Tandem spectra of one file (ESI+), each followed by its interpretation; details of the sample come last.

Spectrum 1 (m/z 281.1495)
{"ms2": [[86.0971, 5, "C5H12N+ (loss of C9H9NO4)"], [91.0548, 5, "C7H7+ (loss of C7H14N2O4)"], [119.0496, 6, "C8H7O+ (loss of C6H14N2O3)"], [120.0811, 21, "C8H10N+ (loss of C6H11NO4)"], [121.0652, 4], [121.0845, 5], [136.0759, 100, "C8H10NO+ (loss of C6H11NO3)"], [165.0548, 5, "C9H9O3+ (loss of C5H12N2O)"], [166.0863, 6, "C9H12NO2+ (loss of C5H9NO2)"], [182.0815, 11, "C9H12NO3+ (loss of C5H9NO)"], [235.1078, 6, "C12H15N2O3+ (loss of C2H6O)"], [235.1438, 4], [281.1497, 28, "C14H21N2O4+ precursor"]]}
Call: Ion C14H21N2O4+, likely [M+H]+ of C14H20N2O4; structure open. Class: Carboxylic acids and derivatives. Confidence 0.97. Retention time: 0.4 min.
Candidates for C14H20N2O4 [M+H]+, with the chance of each: 13% Val-Tyr, CC(C)C(N)C(=O)NC(Cc1ccc(O)cc1)C(=O)O; 9% 2-(5-aminopentanoylamino)-3-(4-hydroxyphenyl)propanoic acid, NCCCCC(=O)NC(Cc1ccc(O)cc1)C(=O)O; 6% Tyrosyl-Valine, CC(C)C(NC(=O)C(N)Cc1ccc(O)cc1)C(=O)O; 72% none of these

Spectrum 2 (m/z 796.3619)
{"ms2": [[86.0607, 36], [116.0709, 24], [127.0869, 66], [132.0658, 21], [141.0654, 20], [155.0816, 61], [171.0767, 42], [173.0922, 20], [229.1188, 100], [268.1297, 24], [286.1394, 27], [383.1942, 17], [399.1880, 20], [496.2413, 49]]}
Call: Low-mass fragments fit 173.0922 C7H13N2O3+, 171.0767 C7H11N2O3+, 155.0816 C7H11N2O2+, 141.0654 C6H9N2O2+, 132.0658 C5H10NO3+, 127.0869 C6H11N2O+, 116.0709 C5H10NO2+, 86.0607 C4H8NO+. No confident formula. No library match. Retention time: 0.4 min.

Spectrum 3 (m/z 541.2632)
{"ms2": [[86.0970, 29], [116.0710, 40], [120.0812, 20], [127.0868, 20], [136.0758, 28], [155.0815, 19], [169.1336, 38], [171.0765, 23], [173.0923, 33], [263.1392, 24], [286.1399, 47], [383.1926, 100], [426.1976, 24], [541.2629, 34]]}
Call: Low-mass fragments fit 173.0923 C7H13N2O3+, 171.0765 C7H11N2O3+, 136.0758 C8H10NO+, 127.0868 C6H11N2O+, 120.0812 C8H10N+, 116.0710 C5H10NO2+, 86.0970 C5H12N+. Possible markers: 136.0758 (tyrosine immonium), 120.0812 (phenylalanine immonium), 86.0970 (leucine or isoleucine immonium). No confident formula. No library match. Retention time: 0.4 min.

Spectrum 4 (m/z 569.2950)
{"ms2": [[86.0607, 19, "C4H8NO+"], [86.0971, 9, "C5H12N+"], [116.0710, 9, "C5H10NO2+"], [127.0869, 14, "C6H11N2O+"], [132.0658, 13, "C5H10NO3+"], [143.0816, 8, "C6H11N2O2+"], [155.0817, 16, "C7H11N2O2+"], [171.0766, 36, "C7H11N2O3+"], [229.1185, 100, "C10H17N2O4+"], [268.1295, 11, "C12H18N3O4+"], [286.1399, 17, "C12H20N3O5+"], [383.1931, 8, "C17H27N4O6+ (loss of C8H14N2O3)"], [399.1877, 68, "C17H27N4O7+ (loss of C8H14N2O2)"], [569.2954, 6, "C25H41N6O9+ precursor"]]}
Call: Ion C25H41N6O9+, likely [M+H]+ of C25H40N6O9; structure open. Confidence 0.90. Retention time: 0.4 min.
Candidates for C25H40N6O9 [M+H]+, with the chance of each: 8% CC(C)CC(NC(=O)CN)C(=O)N1CC(O)CC1C(=O)NCC(=O)N1CCCC1C(=O)N1CC(O)CC1C(=O)O (in silico); 3% CCC(C)C(NC(=O)CN)C(=O)N1CC(O)CC1C(=O)NCC(=O)N1CCCC1C(=O)N1CC(O)CC1C(=O)O (in silico); 89% none of these

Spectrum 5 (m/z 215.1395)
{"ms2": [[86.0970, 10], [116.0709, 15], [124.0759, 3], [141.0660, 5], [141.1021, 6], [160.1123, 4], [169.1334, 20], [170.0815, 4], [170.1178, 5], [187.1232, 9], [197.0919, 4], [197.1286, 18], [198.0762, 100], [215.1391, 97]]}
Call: Ion C10H19N2O3+, likely [M+H]+ of C10H18N2O3; structure open. Retention time: 0.4 min.

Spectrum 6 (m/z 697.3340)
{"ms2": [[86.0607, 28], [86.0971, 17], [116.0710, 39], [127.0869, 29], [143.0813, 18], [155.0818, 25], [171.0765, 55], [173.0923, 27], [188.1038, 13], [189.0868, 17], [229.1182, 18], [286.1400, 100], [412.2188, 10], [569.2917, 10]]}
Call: Low-mass fragments fit 173.0923 C7H13N2O3+, 171.0765 C7H11N2O3+, 155.0818 C7H11N2O2+, 143.0813 C6H11N2O2+, 127.0869 C6H11N2O+, 116.0710 C5H10NO2+, 86.0971 C5H12N+, 86.0607 C4H8NO+. Possible markers: 86.0971 (leucine or isoleucine immonium). No confident formula. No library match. Retention time: 0.4 min.

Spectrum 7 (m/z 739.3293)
{"ms2": [[86.0607, 43, "C4H8NO+"], [86.0970, 15, "C5H12N+"], [116.0713, 28, "C5H10NO2+"], [127.0870, 40, "C6H11N2O+"], [143.0818, 18, "C6H11N2O2+"], [155.0817, 33, "C7H11N2O2+"], [171.0766, 54, "C7H11N2O3+"], [173.0931, 28, "C7H13N2O3+"], [229.1184, 40, "C10H17N2O4+"], [268.1300, 20], [286.1396, 71, "C12H20N3O5+"], [383.1932, 100], [553.2619, 65], [739.3221, 21, "C31H47N8O13+ precursor"]]}
Call: Ion C31H47N8O13+, likely [M+H]+ of C31H46N8O13; structure open. Confidence 0.73. Retention time: 0.4 min.

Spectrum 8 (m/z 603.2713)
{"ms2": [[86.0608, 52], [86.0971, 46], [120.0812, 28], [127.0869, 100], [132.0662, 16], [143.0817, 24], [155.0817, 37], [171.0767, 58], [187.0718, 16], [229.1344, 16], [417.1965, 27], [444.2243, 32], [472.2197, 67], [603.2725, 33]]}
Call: Low-mass fragments fit 171.0767 C7H11N2O3+, 155.0817 C7H11N2O2+, 143.0817 C6H11N2O2+, 132.0662 C5H10NO3+, 127.0869 C6H11N2O+, 120.0812 C8H10N+, 86.0971 C5H12N+, 86.0608 C4H8NO+. Possible markers: 120.0812 (phenylalanine immonium), 86.0971 (leucine or isoleucine immonium). No confident formula. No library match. Retention time: 0.4 min.

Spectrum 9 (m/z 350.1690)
{"ms2": [[86.0607, 11, "C4H8NO+"], [86.0971, 5, "C5H12N+"], [98.0607, 8, "C5H8NO+"], [112.0761, 4, "C6H10NO+"], [120.0812, 20, "C8H10N+"], [126.0554, 8, "C6H8NO2+"], [132.0659, 11, "C5H10NO3+"], [140.0321, 4, "C4H7NNaO3+"], [191.1181, 4, "C11H15N2O+ (loss of C4H10NNaO4)"], [203.1026, 13, "C8H15N2O4+ (loss of C7H10NNaO)"], [237.0849, 58, "C9H14N2NaO4+ (loss of C6H11NO)"], [245.1287, 6, "C14H17N2O2+ (loss of CH8NNaO3)"], [327.1087, 4], [350.1688, 100, "C15H25N3NaO5+ precursor"]]}
Call: Ion formula probably C15H25N3NaO5+. Another ion of the same compound would help confirm this. Confidence 0.84. Retention time: 0.5 min.

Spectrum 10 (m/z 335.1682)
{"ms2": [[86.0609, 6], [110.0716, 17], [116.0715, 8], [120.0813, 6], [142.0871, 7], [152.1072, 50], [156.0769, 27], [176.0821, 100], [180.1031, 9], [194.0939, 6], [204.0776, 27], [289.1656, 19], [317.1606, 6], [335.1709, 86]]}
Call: Low-mass fragments fit 156.0769 C6H10N3O2+, 152.1072 C9H14NO+, 142.0871 C7H12NO2+, 120.0813 C8H10N+, 116.0715 C5H10NO2+, 110.0716 C5H8N3+, 86.0609 C4H8NO+. Possible markers: 110.0716 (histidine immonium). No confident formula. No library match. Retention time: 0.5 min.

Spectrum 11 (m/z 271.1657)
{"ms2": [[86.0970, 14, "C5H12N+ (loss of C8H11NO4)"], [98.0606, 66, "C5H8NO+ (loss of C8H15NO3)"], [112.0762, 94, "C6H10NO+ (loss of C7H13NO3)"], [112.1126, 12, "C7H14N+ (loss of C6H9NO4)"], [116.0710, 13, "C5H10NO2+ (loss of C8H13NO2)"], [126.0552, 41, "C6H8NO2+ (loss of C7H15NO2)"], [140.0708, 100, "C7H10NO2+ (loss of C6H13NO2)"], [154.0864, 25, "C8H12NO2+ (loss of C5H11NO2)"], [158.1177, 24, "C8H16NO2+ (loss of C5H7NO2)"], [211.1445, 38, "C11H19N2O2+ (loss of C2H4O2)"], [212.1477, 17], [225.1596, 12, "C12H21N2O2+ (loss of CH2O2)"], [253.1551, 9, "C13H21N2O3+ (loss of H2O)"], [271.1678, 12, "C13H23N2O4+ precursor"]]}
Call: Ion formula probably C13H23N2O4+. This spectrum alone may not be enough to confirm it. Confidence 0.60. Retention time: 0.5 min.

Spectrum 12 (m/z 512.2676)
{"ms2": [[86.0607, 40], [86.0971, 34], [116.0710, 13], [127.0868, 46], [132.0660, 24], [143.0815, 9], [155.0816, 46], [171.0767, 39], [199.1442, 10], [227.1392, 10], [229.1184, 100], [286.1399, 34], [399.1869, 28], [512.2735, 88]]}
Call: Low-mass fragments fit 171.0767 C7H11N2O3+, 155.0816 C7H11N2O2+, 143.0815 C6H11N2O2+, 132.0660 C5H10NO3+, 127.0868 C6H11N2O+, 116.0710 C5H10NO2+, 86.0971 C5H12N+, 86.0607 C4H8NO+. Possible markers: 86.0971 (leucine or isoleucine immonium). No confident formula. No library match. Retention time: 0.5 min.

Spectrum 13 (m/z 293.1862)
{"ms2": [[86.0971, 40, "C5H12N+"], [120.0812, 100, "C8H10N+ (loss of C8H15NO3)"], [146.1178, 25, "C7H16NO2+ (loss of C9H9NO)"], [150.0915, 11, "C9H12NO+ (loss of C7H13NO2)"], [180.0639, 4], [180.1021, 35, "C10H14NO2+ (loss of C6H11NO)"], [233.1647, 4], [247.1172, 3], [293.1855, 8, "C16H25N2O3+ precursor"]]}
Call: [M+H]+ of C16H24N2O3; a weak lead is COC(=O)C(CC(C)C)NC(=O)C(N)Cc1ccccc1 or something close to it. Class: Carboxylic acids and derivatives. Confidence 0.52. Retention time: 0.5 min.
Candidates for C16H24N2O3 [M+H]+, with the chance of each: 28% COC(=O)C(CC(C)C)NC(=O)C(N)Cc1ccccc1; 7% COC(=O)C(Cc1ccccc1)NC(=O)C(N)CC(C)C; 3% CCC(C)C(NC(=O)C(N)Cc1ccccc1)C(=O)OC (in silico); 62% none of these

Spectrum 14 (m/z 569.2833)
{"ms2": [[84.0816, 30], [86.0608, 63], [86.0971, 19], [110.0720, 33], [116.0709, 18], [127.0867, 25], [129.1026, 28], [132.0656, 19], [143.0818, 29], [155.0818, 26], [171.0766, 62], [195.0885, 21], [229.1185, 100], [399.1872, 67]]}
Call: Low-mass fragments fit 171.0766 C7H11N2O3+, 155.0818 C7H11N2O2+, 143.0818 C6H11N2O2+, 132.0656 C5H10NO3+, 129.1026 C6H13N2O+, 127.0867 C6H11N2O+, 116.0709 C5H10NO2+, 86.0971 C5H12N+, 86.0608 C4H8NO+, 84.0816 C5H10N+. Possible markers: 86.0971 (leucine or isoleucine immonium), 84.0816 (lysine or pipecolate immonium). No confident formula. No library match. Retention time: 0.6 min.

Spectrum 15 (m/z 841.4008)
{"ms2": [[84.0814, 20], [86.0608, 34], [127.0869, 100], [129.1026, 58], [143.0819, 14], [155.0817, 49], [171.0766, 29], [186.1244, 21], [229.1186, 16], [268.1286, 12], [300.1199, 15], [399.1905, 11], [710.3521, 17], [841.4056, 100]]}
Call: Low-mass fragments fit 171.0766 C7H11N2O3+, 155.0817 C7H11N2O2+, 143.0819 C6H11N2O2+, 129.1026 C6H13N2O+, 127.0869 C6H11N2O+, 86.0608 C4H8NO+, 84.0814 C5H10N+. Possible markers: 84.0814 (lysine or pipecolate immonium). No confident formula. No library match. Retention time: 0.7 min.

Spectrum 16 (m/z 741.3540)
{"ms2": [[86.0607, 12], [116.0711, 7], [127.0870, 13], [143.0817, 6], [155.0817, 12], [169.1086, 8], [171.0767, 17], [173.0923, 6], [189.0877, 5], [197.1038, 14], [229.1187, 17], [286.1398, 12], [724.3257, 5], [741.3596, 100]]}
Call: Low-mass fragments fit 173.0923 C7H13N2O3+, 171.0767 C7H11N2O3+, 169.1086 C7H13N4O+, 155.0817 C7H11N2O2+, 143.0817 C6H11N2O2+, 127.0870 C6H11N2O+, 116.0711 C5H10NO2+, 86.0607 C4H8NO+. Candidate ion formulas, none certain: C38H53N4O9S+ (100% of fragment height). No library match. Retention time: 0.7 min.

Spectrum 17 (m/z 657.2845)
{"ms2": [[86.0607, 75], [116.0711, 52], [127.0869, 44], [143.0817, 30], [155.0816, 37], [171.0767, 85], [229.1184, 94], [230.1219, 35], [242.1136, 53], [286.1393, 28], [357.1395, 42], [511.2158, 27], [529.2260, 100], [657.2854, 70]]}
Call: Low-mass fragments fit 171.0767 C7H11N2O3+, 155.0816 C7H11N2O2+, 143.0817 C6H11N2O2+, 127.0869 C6H11N2O+, 116.0711 C5H10NO2+, 86.0607 C4H8NO+. No confident formula. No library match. Retention time: 0.7 min.

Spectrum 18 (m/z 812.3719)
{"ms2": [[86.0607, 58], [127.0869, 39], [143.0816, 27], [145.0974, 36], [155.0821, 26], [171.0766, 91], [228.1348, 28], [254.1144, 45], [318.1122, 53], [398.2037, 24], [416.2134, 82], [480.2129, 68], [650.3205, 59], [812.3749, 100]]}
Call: Losses from the precursor: C6H10O5 to 650.3205. Low-mass fragments fit 171.0766 C7H11N2O3+, 155.0821 C7H11N2O2+, 145.0974 C6H13N2O2+, 143.0816 C6H11N2O2+, 127.0869 C6H11N2O+, 86.0607 C4H8NO+. No confident formula. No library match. Retention time: 0.7 min.

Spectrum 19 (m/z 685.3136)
{"ms2": [[84.0815, 32, "C5H10N+"], [86.0607, 48, "C4H8NO+"], [116.0710, 34, "C5H10NO2+"], [127.0870, 16, "C6H11N2O+"], [129.1025, 100, "C6H13N2O+"], [143.0820, 23, "C6H11N2O2+"], [171.0766, 54, "C7H11N2O3+"], [173.0923, 22, "C7H13N2O3+"], [186.1240, 40, "C8H16N3O2+"], [286.1400, 82, "C12H20N3O5+"], [318.1295, 15], [527.2473, 16, "C22H35N6O9+ (loss of C6H10N2O3)"], [557.2567, 15, "C23H37N6O10+ (loss of C5H8N2O2)"], [685.3159, 87, "C28H45N8O12+ precursor"]]}
Call: Ion C28H45N8O12+, likely [M+H]+ of C28H44N8O12; structure open. Confidence 0.89. Retention time: 0.7 min.

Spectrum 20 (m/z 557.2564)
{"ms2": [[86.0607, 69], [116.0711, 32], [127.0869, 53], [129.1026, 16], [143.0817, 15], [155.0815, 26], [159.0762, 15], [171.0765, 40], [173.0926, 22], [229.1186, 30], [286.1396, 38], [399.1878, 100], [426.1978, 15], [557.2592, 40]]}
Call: Low-mass fragments fit 173.0926 C7H13N2O3+, 171.0765 C7H11N2O3+, 159.0762 C6H11N2O3+, 143.0817 C6H11N2O2+, 129.1026 C6H13N2O+, 127.0869 C6H11N2O+, 116.0711 C5H10NO2+, 86.0607 C4H8NO+. Candidate ion formulas, none certain: C23H37N6O10+ (96% of fragment height). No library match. Retention time: 0.7 min.

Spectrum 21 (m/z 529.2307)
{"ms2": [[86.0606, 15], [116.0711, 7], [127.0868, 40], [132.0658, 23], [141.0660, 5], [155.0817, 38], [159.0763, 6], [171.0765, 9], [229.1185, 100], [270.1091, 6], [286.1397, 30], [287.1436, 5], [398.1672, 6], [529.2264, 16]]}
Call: Low-mass fragments fit 171.0765 C7H11N2O3+, 159.0763 C6H11N2O3+, 155.0817 C7H11N2O2+, 141.0660 C6H9N2O2+, 132.0658 C5H10NO3+, 127.0868 C6H11N2O+, 116.0711 C5H10NO2+, 86.0606 C4H8NO+. Candidate ion formulas, none certain: C29H34N2NaO6+ (93% of fragment height). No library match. Retention time: 0.8 min.

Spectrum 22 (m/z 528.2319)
{"ms2": [[86.0607, 27, "C4H8NO+"], [116.0710, 13, "C5H10NO2+"], [127.0869, 100, "C6H11N2O+"], [132.0658, 21, "C5H10NO3+"], [155.0817, 95, "C7H11N2O2+"], [171.0766, 19, "C7H11N2O3+"], [173.0923, 14, "C7H13N2O3+"], [197.0924, 8, "C9H13N2O3+"], [225.0872, 20, "C10H13N2O4+"], [229.1186, 63, "C10H17N2O4+"], [286.1400, 92, "C12H20N3O5+"], [351.1667, 9], [399.1877, 11, "C17H27N4O7+ (loss of C5H7NO3)"], [528.2297, 20, "C22H34N5O10+ precursor"]]}
Call: Ion C22H34N5O10+, likely [M+H]+ of C22H33N5O10; structure open. Confidence 0.81. Retention time: 0.9 min.
Candidates for C22H33N5O10 [M+H]+, with the chance of each: 11% NC(CCC(=O)O)C(=O)N1CC(O)CC1C(=O)NCC(=O)N1CCCC1C(=O)N1CC(O)CC1C(=O)O (in silico); 89% none of these

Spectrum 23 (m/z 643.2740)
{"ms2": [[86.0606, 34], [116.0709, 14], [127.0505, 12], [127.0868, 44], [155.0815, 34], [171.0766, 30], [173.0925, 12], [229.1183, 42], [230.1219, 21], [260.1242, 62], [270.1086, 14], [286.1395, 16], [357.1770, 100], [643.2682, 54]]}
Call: Ion formula probably C26H40N7O12+. What was isolated is the M+1 isotope of that ion. Confidence 0.63. Retention time: 0.9 min.

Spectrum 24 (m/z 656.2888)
{"ms2": [[127.0869, 16, "C6H11N2O+"], [132.0658, 16, "C5H10NO3+"], [155.0816, 19, "C7H11N2O2+"], [157.0973, 6, "C7H13N2O2+"], [167.0817, 6, "C8H11N2O2+"], [203.1028, 6, "C8H15N2O4+"], [229.1185, 100, "C10H17N2O4+"], [286.1398, 11, "C12H20N3O5+"], [300.1556, 8, "C13H22N3O5+"], [335.1352, 6], [392.1566, 9], [410.1674, 6], [470.2249, 11], [656.2896, 15, "C27H42N7O12+ precursor"]]}
Call: Ion C27H42N7O12+, likely [M+H]+ of C27H41N7O12; structure open. Confidence 0.79. Retention time: 0.9 min.
Candidates for C27H41N7O12 [M+H]+, with the chance of each: 11% NC(CCC(=O)O)C(=O)NCC(=O)N1CCCC1C(=O)NC(CO)C(=O)NCC(=O)N1CCCC1C(=O)N1CC(O)CC1C(=O)O (in silico); 89% none of these

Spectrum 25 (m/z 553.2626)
{"ms2": [[86.0607, 15, "C4H8NO+"], [127.0869, 90, "C6H11N2O+"], [132.0657, 14, "C5H10NO3+"], [155.0817, 50, "C7H11N2O2+"], [171.0766, 25, "C7H11N2O3+"], [229.1185, 100, "C10H17N2O4+"], [250.1189, 13, "C12H16N3O3+"], [268.1293, 15, "C12H18N3O4+"], [286.1399, 10, "C12H20N3O5+"], [325.1509, 14], [383.1926, 14, "C17H27N4O6+ (loss of C7H10N2O3)"], [399.1875, 17, "C17H27N4O7+ (loss of C7H10N2O2)"], [422.2036, 16, "C19H28N5O6+ (loss of C5H9NO3)"], [553.2625, 64, "C24H37N6O9+ precursor"]]}
Call: [M+H]+ of C24H36N6O9; a weak lead is NCC(=O)N1CCCC1C(=O)N1CC(O)CC1C(=O)NCC(=O)N1CCCC1C(=O)N1CC(O)CC1C(=O)O or something close to it. Class: Carboxylic acids and derivatives. Confidence 0.55. Retention time: 1.0 min.
Candidates for C24H36N6O9 [M+H]+, with the chance of each: 55% NCC(=O)N1CCCC1C(=O)N1CC(O)CC1C(=O)NCC(=O)N1CCCC1C(=O)N1CC(O)CC1C(=O)O; 45% none of these

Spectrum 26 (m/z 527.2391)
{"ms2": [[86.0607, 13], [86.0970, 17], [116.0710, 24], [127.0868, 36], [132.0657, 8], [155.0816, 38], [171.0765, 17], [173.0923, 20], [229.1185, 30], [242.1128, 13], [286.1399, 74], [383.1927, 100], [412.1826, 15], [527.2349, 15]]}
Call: Low-mass fragments fit 173.0923 C7H13N2O3+, 171.0765 C7H11N2O3+, 155.0816 C7H11N2O2+, 132.0657 C5H10NO3+, 127.0868 C6H11N2O+, 116.0710 C5H10NO2+, 86.0970 C5H12N+, 86.0607 C4H8NO+. Possible markers: 86.0970 (leucine or isoleucine immonium). No confident formula. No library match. Retention time: 1.0 min.

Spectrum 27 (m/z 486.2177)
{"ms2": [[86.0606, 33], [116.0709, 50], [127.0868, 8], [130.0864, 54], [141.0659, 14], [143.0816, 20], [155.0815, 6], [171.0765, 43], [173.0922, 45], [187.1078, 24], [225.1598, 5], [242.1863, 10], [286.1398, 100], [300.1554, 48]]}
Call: Low-mass fragments fit 173.0922 C7H13N2O3+, 171.0765 C7H11N2O3+, 143.0816 C6H11N2O2+, 141.0659 C6H9N2O2+, 130.0864 C6H12NO2+, 127.0868 C6H11N2O+, 116.0709 C5H10NO2+, 86.0606 C4H8NO+. No confident formula. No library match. Retention time: 1.0 min.

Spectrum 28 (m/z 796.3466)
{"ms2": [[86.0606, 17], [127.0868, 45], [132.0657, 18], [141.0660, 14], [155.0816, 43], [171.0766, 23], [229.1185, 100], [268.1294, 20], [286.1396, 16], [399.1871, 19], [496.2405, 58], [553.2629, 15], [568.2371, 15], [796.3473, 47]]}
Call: Low-mass fragments fit 171.0766 C7H11N2O3+, 141.0660 C6H9N2O2+, 132.0657 C5H10NO3+, 127.0868 C6H11N2O+, 86.0606 C4H8NO+. No confident formula. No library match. Retention time: 1.1 min.

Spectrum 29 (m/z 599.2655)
{"ms2": [[86.0606, 15, "C4H8NO+"], [127.0868, 23, "C6H11N2O+"], [132.0657, 15, "C5H10NO3+"], [141.0659, 7, "C6H9N2O2+"], [143.0816, 8, "C6H11N2O2+"], [155.0816, 19, "C7H11N2O2+"], [171.0765, 34, "C7H11N2O3+"], [229.1184, 100, "C10H17N2O4+"], [243.1340, 14, "C11H19N2O4+"], [268.1292, 11, "C12H18N3O4+"], [286.1398, 10, "C12H20N3O5+"], [399.1876, 62], [413.2033, 8], [468.2091, 8, "C20H30N5O8+ (loss of C5H9NO3)"]]}
Call: Ion C25H39N6O11+, likely [M+H]+ of C25H38N6O11; structure open. Confidence 0.81. Retention time: 1.1 min.

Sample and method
Organism or sample type: Alteromonas
Mass spectrometer: Q Exactive
Genotype: wild type
Medium: iron-supplemented medium
Extract: PPL SPE, acidified to pH 2
Data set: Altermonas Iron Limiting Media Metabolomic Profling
